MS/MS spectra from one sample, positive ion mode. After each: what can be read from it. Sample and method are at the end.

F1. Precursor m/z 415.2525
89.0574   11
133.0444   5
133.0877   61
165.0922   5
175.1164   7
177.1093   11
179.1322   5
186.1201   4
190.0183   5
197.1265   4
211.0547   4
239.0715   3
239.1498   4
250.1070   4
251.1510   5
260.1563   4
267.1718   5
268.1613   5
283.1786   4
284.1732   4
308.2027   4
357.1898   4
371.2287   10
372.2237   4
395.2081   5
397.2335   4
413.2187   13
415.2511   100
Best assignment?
Ion formula C18H39O10+; adduct and structure open. It comes off at 2.6 min.

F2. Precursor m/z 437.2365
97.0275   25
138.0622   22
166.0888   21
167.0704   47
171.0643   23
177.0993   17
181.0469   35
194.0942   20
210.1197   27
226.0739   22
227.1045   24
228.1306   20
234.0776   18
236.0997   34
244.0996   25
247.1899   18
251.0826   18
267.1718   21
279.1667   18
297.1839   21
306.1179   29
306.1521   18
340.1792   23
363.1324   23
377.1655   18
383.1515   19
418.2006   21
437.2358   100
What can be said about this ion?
Tentative composition C18H38NaO10+. This ion alone may not settle the call. It comes off at 2.6 min.

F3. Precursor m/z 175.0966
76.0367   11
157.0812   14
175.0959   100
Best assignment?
Ion formula C8H15O4+; adduct and structure open. A better scan would help confirm this. It comes off at 2.6 min.

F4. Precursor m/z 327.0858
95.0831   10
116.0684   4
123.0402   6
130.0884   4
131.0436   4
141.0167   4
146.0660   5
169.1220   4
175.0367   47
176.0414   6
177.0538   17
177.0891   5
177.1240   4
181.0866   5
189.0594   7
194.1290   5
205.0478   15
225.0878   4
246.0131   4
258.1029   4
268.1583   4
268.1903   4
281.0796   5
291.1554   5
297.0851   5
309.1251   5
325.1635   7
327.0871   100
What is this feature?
Ion formula C18H15O6+; adduct and structure open. It comes off at 2.6 min.

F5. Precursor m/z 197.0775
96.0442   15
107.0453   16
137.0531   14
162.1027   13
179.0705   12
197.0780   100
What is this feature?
Tentative composition C8H14NaO4+. A better scan would help confirm this. It comes off at 2.7 min.

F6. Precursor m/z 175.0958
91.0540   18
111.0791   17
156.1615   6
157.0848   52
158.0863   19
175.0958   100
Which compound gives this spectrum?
[M+H]+ of C8H14O4; a weak lead is Suberic acid, O=C(O)CCCCCCC(=O)O or something close to it. Confidence 0.63. It comes off at 2.7 min.
Candidates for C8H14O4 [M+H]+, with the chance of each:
  0.47 Suberic acid, O=C(O)CCCCCCC(=O)O
  0.53 none of these
Annotated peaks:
  91.0540 = C7H7+
  111.0791 = C7H11O+
  157.0848 = C8H13O3+
  175.0958 = C8H15O4+ precursor

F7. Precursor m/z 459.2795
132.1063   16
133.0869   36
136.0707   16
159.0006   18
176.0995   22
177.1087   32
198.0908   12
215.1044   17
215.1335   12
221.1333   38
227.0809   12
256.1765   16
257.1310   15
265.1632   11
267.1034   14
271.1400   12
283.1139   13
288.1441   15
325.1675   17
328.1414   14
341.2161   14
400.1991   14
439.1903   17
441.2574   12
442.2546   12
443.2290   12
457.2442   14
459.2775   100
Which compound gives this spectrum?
Ion formula C20H43O11+; adduct and structure open. A better scan would help confirm this. It comes off at 2.7 min.

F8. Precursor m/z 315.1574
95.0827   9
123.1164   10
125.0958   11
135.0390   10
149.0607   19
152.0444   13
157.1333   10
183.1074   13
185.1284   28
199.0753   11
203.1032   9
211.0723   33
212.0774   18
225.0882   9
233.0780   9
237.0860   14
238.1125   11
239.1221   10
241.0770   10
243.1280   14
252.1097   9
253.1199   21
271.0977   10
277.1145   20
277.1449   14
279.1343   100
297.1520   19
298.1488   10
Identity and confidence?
Tentative composition C19H23O4+. Much of the strong signal is not assigned to this ion. It comes off at 2.7 min.

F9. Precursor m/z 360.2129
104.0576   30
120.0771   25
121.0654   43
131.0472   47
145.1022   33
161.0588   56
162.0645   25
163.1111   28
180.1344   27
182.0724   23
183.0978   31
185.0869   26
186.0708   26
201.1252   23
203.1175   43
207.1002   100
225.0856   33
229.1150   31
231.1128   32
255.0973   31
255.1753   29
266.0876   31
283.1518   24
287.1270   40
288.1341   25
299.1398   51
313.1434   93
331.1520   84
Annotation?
Tentative composition C16H30N3O6+. This spectrum alone may not be enough to confirm it. Much of the strong signal is not assigned to this ion. It comes off at 2.7 min.

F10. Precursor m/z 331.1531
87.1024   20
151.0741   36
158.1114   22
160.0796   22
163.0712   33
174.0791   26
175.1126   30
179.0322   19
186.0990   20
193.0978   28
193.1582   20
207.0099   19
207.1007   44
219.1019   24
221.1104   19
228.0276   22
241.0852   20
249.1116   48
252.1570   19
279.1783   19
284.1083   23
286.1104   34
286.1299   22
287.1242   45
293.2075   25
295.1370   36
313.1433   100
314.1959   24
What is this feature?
Likely formula C19H22O5 ([M+H]+, ion C19H23O5+). Much of the strong signal is not assigned to this ion. It comes off at 2.7 min.

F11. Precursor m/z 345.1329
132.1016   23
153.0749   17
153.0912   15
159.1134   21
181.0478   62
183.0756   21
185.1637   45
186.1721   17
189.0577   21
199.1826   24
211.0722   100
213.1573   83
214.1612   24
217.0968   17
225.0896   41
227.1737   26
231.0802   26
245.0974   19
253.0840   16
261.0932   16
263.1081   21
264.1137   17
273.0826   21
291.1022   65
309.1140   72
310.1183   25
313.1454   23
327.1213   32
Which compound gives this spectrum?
Likely formula C19H20O6 ([M+H]+, ion C19H21O6+). Much of the strong signal is not assigned to this ion. It comes off at 2.7 min.

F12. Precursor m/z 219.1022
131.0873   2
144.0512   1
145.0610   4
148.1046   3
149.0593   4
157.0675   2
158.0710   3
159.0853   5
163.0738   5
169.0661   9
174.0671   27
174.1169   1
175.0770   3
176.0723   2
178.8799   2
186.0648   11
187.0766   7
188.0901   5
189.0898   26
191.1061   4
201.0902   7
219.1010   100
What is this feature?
Likely formula C13H14O3 ([M+H]+, ion C13H15O3+). Confidence 0.72. It comes off at 2.7 min.
Candidates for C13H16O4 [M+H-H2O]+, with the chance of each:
  0.18 CC(=O)c1ccc2c(c1)C(O)C(C(C)(C)O)O2
  0.82 none of these
Annotated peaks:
  149.0593 = C9H9O2+
  163.0738 = C10H11O2+
  189.0898 = C12H13O2+
  191.1061 = C12H15O2+
  201.0902 = C13H13O2+
  219.1010 = C13H15O3+ precursor

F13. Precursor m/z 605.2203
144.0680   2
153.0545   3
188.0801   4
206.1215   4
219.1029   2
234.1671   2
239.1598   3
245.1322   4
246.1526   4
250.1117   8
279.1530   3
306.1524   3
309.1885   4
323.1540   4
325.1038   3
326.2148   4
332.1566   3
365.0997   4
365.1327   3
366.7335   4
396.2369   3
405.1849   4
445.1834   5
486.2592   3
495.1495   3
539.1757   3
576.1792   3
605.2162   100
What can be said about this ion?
Tentative composition C28H38NaO13+. A better scan would help confirm this. It comes off at 2.7 min.

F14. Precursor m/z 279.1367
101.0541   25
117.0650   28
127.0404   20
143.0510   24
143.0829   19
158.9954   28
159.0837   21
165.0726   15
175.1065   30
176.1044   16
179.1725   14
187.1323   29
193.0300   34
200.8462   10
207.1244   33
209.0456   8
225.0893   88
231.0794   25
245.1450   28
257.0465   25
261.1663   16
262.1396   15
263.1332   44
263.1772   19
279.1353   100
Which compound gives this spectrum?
Tentative composition C19H19O2+. A better scan would help confirm this. Much of the strong signal is not assigned to this ion. It comes off at 2.7 min.

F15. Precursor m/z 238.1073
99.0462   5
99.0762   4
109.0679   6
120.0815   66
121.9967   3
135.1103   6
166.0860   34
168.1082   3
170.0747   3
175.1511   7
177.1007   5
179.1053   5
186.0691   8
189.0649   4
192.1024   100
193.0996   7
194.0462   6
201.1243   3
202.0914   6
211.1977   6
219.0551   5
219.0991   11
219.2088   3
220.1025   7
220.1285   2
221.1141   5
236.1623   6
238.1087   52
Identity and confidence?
[M+H]+ of C12H15NO4; best candidate, uncertain: N-lactoyl-phenylalanine, CC(O)C(=O)NC(Cc1ccccc1)C(=O)O. Class: Carboxylic acids and derivatives. A better scan would help confirm this. Confidence 0.58. It comes off at 2.8 min.
Candidates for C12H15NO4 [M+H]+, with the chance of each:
  0.58 N-lactoyl-phenylalanine, CC(O)C(=O)NC(Cc1ccccc1)C(=O)O
  0.42 none of these
Annotated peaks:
  120.0815 = C8H10N+
  166.0860 = C9H12NO2+
  179.1053 = C11H15O2+
  192.1024 = C11H14NO2+
  238.1087 = C12H16NO4+ precursor

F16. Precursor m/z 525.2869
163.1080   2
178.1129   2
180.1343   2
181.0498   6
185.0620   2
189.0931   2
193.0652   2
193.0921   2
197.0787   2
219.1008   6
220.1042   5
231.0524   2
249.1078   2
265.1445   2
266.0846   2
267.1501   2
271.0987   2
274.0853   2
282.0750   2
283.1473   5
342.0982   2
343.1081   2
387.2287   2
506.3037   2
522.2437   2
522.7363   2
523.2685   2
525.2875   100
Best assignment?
Ion formula C22H46NaO12+; adduct and structure open. This ion alone may not settle the call. It comes off at 2.8 min.

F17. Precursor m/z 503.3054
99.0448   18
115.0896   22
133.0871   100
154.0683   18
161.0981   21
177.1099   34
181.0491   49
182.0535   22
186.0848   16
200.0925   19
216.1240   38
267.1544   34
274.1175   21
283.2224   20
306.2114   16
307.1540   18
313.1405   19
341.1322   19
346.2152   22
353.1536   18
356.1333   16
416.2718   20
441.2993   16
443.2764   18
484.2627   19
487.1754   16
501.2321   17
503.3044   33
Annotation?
Ion formula C22H47O12+; adduct and structure open. A better scan would help confirm this. Much of the strong signal is not assigned to this ion. It comes off at 2.8 min.

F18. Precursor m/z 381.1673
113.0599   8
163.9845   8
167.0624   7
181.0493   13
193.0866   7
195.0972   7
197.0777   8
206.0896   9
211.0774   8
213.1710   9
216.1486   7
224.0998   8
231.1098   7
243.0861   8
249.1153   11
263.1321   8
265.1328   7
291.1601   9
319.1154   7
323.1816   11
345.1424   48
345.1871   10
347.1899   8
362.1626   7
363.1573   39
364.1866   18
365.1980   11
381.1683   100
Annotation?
Tentative composition C21H26NaO5+. It comes off at 2.8 min.

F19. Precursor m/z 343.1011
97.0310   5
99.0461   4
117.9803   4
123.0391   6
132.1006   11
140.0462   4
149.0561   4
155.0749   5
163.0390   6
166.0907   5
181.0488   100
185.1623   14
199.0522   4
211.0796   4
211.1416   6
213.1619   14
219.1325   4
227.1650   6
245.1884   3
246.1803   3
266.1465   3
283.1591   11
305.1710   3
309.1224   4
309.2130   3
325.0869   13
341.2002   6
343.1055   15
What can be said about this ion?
Likely formula C15H18O9 ([M+H]+, ion C15H19O9+). A better scan would help confirm this. Confidence 0.74. It comes off at 2.8 min.
Annotated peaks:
  163.0390 = C9H7O3+
  181.0488 = C9H9O4+

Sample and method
Species: Homo sapiens
Acquired on: maXis
Preparation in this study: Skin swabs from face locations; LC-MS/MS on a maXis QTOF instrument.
Sample metadata: material: facial skin swab; treatment: Colgate facial cleanser; time: day 1, 24 hours after first use
Dataset: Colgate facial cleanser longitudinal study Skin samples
